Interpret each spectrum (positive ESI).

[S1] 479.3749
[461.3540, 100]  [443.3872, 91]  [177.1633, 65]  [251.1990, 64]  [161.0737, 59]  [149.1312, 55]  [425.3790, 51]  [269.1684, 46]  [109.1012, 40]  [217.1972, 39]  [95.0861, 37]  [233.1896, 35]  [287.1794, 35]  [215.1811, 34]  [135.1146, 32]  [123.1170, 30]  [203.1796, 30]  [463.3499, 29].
Fragments with one fitting formula: 95.0861 C7H11+. Elutes at 12.8 min.

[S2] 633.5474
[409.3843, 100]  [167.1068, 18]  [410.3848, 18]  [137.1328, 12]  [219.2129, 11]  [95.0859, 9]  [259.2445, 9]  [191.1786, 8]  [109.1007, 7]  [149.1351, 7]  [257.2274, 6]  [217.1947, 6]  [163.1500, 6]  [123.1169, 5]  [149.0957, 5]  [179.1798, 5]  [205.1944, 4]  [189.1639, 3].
Fragments with one fitting formula: 137.1328 C10H17+, 95.0859 C7H11+. Elutes at 12.7 min.

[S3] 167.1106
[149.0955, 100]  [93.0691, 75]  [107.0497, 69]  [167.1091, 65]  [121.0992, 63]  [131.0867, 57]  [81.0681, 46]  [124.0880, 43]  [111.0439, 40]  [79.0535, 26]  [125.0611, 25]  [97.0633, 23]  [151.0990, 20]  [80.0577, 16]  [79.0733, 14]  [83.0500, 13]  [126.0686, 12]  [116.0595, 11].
Not annotated. Elutes at 12.9 min.

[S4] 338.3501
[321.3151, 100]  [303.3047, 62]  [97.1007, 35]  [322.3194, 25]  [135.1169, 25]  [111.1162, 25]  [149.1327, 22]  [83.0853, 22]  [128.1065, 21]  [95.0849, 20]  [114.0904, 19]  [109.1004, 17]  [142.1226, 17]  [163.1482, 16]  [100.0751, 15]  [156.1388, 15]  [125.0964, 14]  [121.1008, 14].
Fragments with one fitting formula: 111.1162 C8H15+, 97.1007 C7H13+, 83.0853 C6H11+. Elutes at 12.8 min.

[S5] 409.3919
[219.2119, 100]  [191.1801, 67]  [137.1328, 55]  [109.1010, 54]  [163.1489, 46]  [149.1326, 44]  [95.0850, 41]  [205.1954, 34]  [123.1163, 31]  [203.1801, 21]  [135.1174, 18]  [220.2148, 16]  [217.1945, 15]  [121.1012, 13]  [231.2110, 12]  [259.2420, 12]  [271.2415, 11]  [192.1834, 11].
Fragments with one fitting formula: 163.1489 C12H19+, 137.1328 C10H17+, 135.1174 C10H15+. Elutes at 12.9 min.

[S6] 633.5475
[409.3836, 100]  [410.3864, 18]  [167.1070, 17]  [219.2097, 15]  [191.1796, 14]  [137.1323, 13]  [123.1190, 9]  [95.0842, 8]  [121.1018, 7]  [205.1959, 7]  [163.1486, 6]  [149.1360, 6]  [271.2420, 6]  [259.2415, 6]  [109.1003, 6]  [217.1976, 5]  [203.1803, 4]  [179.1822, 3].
Fragments with one fitting formula: 163.1486 C12H19+, 121.1018 C9H13+. Elutes at 13.0 min.

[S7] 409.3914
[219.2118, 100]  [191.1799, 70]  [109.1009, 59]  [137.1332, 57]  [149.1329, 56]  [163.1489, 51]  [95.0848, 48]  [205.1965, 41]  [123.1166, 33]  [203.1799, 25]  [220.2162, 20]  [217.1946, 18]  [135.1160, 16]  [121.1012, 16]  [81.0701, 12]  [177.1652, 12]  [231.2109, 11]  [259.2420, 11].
Fragments with one fitting formula: 163.1489 C12H19+, 137.1332 C10H17+. Elutes at 12.7 min.

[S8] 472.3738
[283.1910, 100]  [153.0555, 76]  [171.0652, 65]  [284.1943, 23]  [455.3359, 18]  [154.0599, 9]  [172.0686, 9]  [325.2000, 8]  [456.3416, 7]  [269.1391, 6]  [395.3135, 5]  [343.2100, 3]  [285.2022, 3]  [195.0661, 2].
Tentative composition C30H50NO3+. This scan alone may not settle the call. Confidence 0.83. Elutes at 12.9 min.
Peak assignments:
153.0555 = C8H9O3+

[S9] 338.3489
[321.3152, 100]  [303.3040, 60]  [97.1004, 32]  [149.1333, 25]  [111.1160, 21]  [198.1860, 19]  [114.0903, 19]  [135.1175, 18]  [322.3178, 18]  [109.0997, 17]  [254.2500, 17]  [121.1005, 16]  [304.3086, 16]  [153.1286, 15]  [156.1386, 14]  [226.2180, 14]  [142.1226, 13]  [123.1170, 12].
Fragments with one fitting formula: 135.1175 C10H15+, 111.1160 C8H15+, 97.1004 C7H13+. Elutes at 12.8 min.

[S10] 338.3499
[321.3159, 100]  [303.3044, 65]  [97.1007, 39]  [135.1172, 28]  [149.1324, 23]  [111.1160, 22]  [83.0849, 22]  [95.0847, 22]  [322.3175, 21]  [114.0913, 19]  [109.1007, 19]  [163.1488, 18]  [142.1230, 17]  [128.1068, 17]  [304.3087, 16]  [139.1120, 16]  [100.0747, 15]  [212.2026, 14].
Fragments with one fitting formula: 135.1172 C10H15+, 111.1160 C8H15+, 97.1007 C7H13+, 83.0849 C6H11+. Elutes at 12.9 min.

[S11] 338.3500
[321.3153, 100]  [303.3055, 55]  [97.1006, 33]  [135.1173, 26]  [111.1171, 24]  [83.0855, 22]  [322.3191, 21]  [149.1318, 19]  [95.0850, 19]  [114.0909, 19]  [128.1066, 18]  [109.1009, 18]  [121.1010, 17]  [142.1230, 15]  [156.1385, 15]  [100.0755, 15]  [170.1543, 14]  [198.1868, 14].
Fragments with one fitting formula: 135.1173 C10H15+, 111.1171 C8H15+, 97.1006 C7H13+, 83.0855 C6H11+. Elutes at 12.9 min.

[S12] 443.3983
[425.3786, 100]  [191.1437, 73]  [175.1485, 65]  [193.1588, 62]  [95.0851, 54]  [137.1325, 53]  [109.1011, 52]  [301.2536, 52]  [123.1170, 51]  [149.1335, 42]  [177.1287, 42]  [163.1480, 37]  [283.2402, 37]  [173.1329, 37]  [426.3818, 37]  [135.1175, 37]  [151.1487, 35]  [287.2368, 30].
Fragments with one fitting formula: 151.1487 C11H19+, 135.1175 C10H15+. Elutes at 12.7 min.

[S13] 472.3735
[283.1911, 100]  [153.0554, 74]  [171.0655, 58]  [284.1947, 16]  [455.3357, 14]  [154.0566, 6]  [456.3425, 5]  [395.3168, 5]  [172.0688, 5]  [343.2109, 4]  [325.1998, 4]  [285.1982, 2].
Tentative composition C30H50NO3+. This scan alone may not settle the call. Confidence 0.76. Elutes at 12.9 min.
Peak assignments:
153.0554 = C8H9O3+
456.3425 = C29H46NO3+

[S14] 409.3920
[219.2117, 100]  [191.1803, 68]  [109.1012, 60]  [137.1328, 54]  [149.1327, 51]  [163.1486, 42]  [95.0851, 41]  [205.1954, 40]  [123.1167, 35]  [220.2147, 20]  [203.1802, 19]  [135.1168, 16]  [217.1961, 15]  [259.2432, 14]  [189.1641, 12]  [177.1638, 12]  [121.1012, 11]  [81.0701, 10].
Fragments with one fitting formula: 163.1486 C12H19+, 137.1328 C10H17+. Elutes at 12.9 min.

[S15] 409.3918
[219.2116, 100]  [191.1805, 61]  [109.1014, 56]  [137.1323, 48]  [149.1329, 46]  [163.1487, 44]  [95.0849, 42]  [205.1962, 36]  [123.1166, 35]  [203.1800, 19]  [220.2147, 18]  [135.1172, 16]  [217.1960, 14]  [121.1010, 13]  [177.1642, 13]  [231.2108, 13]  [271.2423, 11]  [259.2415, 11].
Fragments with one fitting formula: 163.1487 C12H19+, 135.1172 C10H15+. Elutes at 13.0 min.

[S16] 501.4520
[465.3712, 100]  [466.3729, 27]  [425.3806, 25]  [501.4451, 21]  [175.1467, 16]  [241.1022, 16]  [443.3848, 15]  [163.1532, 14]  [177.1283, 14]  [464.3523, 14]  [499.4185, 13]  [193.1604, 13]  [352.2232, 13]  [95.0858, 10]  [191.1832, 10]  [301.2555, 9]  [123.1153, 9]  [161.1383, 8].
Fragments with one fitting formula: 163.1532 C6H19N4O+, 95.0858 C7H11+. Elutes at 12.7 min.

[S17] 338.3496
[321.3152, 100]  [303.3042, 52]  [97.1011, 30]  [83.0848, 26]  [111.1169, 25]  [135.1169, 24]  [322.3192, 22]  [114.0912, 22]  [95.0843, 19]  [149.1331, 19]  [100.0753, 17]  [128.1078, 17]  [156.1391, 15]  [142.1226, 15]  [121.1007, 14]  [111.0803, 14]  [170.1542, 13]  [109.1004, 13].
Fragments with one fitting formula: 111.1169 C8H15+, 97.1011 C7H13+, 83.0848 C6H11+. Elutes at 12.8 min.

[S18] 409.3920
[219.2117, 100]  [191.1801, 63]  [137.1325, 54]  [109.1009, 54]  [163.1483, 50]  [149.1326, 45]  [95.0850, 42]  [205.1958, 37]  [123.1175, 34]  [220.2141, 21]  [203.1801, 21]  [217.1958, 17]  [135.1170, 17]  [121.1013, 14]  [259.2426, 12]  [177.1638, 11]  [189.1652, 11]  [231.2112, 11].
Fragments with one fitting formula: 163.1483 C12H19+, 123.1175 C9H15+. Elutes at 12.9 min.

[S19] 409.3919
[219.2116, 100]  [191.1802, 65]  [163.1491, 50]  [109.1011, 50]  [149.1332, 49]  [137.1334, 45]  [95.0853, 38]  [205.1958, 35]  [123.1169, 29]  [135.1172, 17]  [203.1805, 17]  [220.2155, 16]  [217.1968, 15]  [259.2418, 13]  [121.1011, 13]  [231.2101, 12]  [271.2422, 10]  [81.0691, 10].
Fragments with one fitting formula: 163.1491 C12H19+, 137.1334 C10H17+, 135.1172 C10H15+. Elutes at 12.7 min.

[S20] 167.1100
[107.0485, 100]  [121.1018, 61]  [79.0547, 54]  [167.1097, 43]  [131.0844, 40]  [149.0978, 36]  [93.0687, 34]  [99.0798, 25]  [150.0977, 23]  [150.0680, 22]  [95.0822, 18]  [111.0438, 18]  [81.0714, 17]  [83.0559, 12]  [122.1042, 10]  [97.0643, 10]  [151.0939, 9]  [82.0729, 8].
Mass differences fit H2O to 149.0978. Fragments with one fitting formula: 81.0714 C6H9+. Elutes at 12.8 min.

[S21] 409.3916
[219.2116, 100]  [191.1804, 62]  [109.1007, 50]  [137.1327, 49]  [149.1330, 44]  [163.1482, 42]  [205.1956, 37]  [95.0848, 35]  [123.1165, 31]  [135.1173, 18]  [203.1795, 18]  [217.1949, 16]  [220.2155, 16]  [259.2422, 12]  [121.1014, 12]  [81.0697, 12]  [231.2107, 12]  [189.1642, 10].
Fragments with one fitting formula: 135.1173 C10H15+. Elutes at 12.9 min.

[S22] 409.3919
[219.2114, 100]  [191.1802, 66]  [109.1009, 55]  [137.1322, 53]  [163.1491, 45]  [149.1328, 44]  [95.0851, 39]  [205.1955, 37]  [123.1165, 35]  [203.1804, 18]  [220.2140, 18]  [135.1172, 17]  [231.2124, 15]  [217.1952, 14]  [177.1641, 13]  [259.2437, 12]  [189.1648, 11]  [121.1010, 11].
Fragments with one fitting formula: 163.1491 C12H19+, 135.1172 C10H15+. Elutes at 12.8 min.

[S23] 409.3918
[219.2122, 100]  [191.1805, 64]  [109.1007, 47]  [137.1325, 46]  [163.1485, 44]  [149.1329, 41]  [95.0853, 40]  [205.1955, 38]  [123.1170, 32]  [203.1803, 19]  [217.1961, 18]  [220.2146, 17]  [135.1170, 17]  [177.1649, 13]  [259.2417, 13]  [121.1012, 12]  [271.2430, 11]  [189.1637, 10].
Fragments with one fitting formula: 163.1485 C12H19+. Elutes at 12.7 min.

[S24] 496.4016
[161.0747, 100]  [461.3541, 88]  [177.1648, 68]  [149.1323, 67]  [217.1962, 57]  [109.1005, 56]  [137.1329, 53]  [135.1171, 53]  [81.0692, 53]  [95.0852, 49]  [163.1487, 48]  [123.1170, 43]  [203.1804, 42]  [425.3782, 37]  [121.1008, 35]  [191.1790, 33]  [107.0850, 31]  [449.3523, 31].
Fragments with one fitting formula: 163.1487 C12H19+, 137.1329 C10H17+, 135.1171 C10H15+. Elutes at 12.8 min.

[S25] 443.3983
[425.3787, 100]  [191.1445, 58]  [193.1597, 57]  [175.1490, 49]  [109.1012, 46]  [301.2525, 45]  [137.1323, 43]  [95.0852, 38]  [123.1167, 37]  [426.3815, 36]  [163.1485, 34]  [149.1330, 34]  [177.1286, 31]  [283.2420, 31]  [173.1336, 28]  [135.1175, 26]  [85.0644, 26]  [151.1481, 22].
Fragments with one fitting formula: 163.1485 C12H19+, 135.1175 C10H15+. Elutes at 12.7 min.

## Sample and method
Organism or sample type: Euphorbia horrida
Acquired on: Maxis II q-TOF
Preparation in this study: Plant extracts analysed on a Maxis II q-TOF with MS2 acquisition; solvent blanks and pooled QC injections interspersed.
Title: Various plant parts
